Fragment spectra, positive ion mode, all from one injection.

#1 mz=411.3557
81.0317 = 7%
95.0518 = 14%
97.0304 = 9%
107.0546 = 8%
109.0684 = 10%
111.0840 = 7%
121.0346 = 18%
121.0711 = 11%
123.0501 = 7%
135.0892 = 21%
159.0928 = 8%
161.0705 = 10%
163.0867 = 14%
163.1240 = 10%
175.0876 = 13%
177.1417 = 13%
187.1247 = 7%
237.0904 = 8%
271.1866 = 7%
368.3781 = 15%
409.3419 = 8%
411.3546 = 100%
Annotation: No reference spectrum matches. No confident formula. By mass alone: 161.0705 C9H9N2O+. RT = 467 s

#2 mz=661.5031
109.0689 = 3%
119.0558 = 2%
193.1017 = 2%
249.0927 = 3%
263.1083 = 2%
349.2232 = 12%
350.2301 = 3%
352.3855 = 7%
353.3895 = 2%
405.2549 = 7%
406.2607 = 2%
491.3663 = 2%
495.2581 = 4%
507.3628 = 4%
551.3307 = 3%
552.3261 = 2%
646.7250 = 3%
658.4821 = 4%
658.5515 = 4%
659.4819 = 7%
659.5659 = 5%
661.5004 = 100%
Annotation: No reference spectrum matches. No confident formula. RT = 459 s

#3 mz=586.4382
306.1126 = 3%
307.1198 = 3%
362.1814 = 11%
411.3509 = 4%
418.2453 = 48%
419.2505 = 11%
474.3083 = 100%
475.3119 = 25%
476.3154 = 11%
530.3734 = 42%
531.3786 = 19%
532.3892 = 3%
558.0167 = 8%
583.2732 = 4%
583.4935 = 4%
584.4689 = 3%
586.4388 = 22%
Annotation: Best ion formula, uncertain: C36H61NO3P+. A better scan would help confirm this. Some main peaks are unassigned, so the spectrum may be mixed. RT = 473 s

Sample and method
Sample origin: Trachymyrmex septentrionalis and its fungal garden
Instrument: impact HD
Extract: dichloromethane:methanol 2:1
Material: fungus garden
Latitude and longitude as deposited: 34.58 N, 78.45 W
Data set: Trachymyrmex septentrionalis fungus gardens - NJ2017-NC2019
